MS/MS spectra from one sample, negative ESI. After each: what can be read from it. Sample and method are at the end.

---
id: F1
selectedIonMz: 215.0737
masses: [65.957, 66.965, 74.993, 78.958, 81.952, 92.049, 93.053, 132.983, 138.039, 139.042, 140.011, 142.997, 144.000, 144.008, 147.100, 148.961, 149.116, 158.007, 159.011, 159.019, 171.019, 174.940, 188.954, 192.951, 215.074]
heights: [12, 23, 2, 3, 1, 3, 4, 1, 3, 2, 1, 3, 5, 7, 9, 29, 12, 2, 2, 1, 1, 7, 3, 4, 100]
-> No confident formula. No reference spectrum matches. RT 754 s. Collision energy 35.

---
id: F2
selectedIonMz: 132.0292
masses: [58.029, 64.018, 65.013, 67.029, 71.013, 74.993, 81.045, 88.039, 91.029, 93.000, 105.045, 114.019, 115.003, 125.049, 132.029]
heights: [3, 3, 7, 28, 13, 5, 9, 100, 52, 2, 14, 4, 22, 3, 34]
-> Precursor loses NH3 to 115.003, CO2 to 88.039. Low-mass fragments fit 115.003 C4H3O4-, 88.039 C3H6NO2-, 81.045 C4H5N2-, 71.013 C3H3O2-, 67.029 C3H3N2-. No confident formula. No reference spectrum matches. RT 758 s. Collision energy 35.

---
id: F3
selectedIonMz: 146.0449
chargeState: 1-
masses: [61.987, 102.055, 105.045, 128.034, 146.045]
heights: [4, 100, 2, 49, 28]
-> Precursor loses H2O to 128.034, CO2 to 102.055. Low-mass fragments fit 128.034 C5H6NO3-, 102.055 C4H8NO2-. No confident formula. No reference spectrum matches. RT 759 s. Collision energy 35.

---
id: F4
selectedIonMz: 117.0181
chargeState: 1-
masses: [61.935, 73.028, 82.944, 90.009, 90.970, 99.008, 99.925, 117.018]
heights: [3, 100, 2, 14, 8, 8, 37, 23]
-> Precursor loses CO2 to 73.028. Low-mass fragments fit 99.008 C4H3O3-, 73.028 C3H5O2-. No confident formula. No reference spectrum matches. RT 767 s. Collision energy 35.

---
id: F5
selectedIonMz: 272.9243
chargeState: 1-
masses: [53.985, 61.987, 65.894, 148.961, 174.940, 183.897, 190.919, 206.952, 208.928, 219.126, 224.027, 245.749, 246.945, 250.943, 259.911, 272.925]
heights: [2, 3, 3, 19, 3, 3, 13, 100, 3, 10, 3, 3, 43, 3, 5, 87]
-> Likely inorganic or metal-containing ion. RT 757 s. Collision energy 35.

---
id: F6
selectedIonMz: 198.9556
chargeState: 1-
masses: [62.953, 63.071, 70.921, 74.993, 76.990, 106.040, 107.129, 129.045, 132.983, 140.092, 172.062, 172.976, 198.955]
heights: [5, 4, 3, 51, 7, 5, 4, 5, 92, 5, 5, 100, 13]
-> Likely inorganic or metal-containing ion. RT 759 s. Collision energy 35.

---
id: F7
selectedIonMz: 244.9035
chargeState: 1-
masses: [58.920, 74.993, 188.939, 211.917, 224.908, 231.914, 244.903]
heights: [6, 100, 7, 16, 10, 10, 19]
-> Likely inorganic or metal-containing ion. RT 766 s. Collision energy 35.

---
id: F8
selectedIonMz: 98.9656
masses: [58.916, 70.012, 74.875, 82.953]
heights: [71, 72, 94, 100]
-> Likely inorganic or metal-containing ion. RT 765 s. Collision energy 35.

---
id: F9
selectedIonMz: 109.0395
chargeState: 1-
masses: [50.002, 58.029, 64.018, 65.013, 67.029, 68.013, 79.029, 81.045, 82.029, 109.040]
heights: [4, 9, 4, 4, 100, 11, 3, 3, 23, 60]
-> Precursor loses HCN to 82.029, C2H2O to 67.029. Low-mass fragments fit 82.029 C4H4NO-, 68.013 C3H2NO-, 67.029 C3H3N2-. No confident formula. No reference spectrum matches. RT 768 s. Collision energy 35.

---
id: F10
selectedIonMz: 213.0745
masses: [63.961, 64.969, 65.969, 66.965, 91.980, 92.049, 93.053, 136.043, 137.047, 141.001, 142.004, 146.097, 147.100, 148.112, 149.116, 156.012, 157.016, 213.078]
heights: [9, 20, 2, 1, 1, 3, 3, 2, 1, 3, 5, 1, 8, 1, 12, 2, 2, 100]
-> Low-mass fragments fit 92.049 C6H6N-. No confident formula. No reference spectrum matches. The spectrum may be mixed. RT 754 s. Collision energy 35.

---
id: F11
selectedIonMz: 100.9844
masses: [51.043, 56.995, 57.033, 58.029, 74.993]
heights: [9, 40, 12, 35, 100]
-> Precursor loses CO2 to 56.995. No confident formula. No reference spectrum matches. RT 764 s. Collision energy 35.

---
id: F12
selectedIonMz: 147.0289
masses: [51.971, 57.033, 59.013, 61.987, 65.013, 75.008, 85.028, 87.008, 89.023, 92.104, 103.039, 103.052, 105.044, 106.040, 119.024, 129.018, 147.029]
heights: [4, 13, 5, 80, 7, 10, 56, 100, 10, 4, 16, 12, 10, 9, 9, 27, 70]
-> Precursor loses H2O to 129.018, CO2 to 103.039, C2H4O2 to 87.008. Low-mass fragments fit 129.018 C5H5O4-, 103.039 C4H7O3-, 89.023 C3H5O3-, 87.008 C3H3O3-, 85.028 C4H5O2-, 75.008 C2H3O3-, 59.013 C2H3O2-, 57.033 C3H5O-. No confident formula. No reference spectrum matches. RT 764 s. Collision energy 35.

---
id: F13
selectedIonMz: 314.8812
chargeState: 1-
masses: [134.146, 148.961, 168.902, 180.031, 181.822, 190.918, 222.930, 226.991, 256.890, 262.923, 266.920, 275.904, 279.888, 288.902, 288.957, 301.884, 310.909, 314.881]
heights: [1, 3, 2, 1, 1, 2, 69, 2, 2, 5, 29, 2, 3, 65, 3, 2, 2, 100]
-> Likely inorganic or metal-containing ion. This scan alone may not settle the call. RT 768 s. Collision energy 35.

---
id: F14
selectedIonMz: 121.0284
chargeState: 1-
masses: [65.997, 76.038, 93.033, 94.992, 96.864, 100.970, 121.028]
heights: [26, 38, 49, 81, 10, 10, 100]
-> Precursor loses CO to 93.033. Low-mass fragments fit 93.033 C6H5O-. No confident formula. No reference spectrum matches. The spectrum may be mixed. RT 769 s. Collision energy 35.

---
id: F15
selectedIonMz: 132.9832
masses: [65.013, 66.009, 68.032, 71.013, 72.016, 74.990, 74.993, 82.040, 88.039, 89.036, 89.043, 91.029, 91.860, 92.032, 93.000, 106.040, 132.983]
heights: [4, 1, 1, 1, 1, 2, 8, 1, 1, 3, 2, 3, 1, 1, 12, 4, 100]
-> Low-mass fragments fit 71.013 C3H3O2-. No confident formula. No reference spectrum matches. RT 763 s. Collision energy 35.

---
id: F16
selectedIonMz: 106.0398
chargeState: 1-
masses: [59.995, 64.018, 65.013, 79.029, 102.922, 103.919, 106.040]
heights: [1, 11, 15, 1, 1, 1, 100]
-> Low-mass fragments fit 79.029 C4H3N2-, 64.018 C4H2N-. No confident formula. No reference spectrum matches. RT 767 s. Collision energy 35.

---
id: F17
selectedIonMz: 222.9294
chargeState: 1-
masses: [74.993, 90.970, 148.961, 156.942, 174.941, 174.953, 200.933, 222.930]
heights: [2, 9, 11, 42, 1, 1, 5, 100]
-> Likely inorganic or metal-containing ion. RT 761 s. Collision energy 35.

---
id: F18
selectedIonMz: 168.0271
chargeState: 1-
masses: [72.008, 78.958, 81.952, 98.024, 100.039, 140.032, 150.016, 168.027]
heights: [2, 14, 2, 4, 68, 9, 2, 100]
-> Probably not a sample metabolite as such: salt cluster ion, C5H7NO4Na-. RT 752 s. Collision energy 35.

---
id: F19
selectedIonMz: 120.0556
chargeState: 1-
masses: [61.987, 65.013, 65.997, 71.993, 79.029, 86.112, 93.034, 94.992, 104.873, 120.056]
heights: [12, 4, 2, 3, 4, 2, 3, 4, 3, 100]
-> Low-mass fragments fit 93.034 C6H5O-, 79.029 C4H3N2-. No confident formula. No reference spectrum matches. RT 761 s. Collision energy 35.

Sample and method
Acquired on: Q Exactive
Time: 6 hours
Latitude and longitude as deposited: 48.15 N, 123.01 W
Material: marine particulate matter on filter
Setting: Puget Sound seawater, 8 m depth, summer
Dose: 90 nM
Method: HILIC negative mode DDA
Treatment: 13C7,15N-labelled homarine
Data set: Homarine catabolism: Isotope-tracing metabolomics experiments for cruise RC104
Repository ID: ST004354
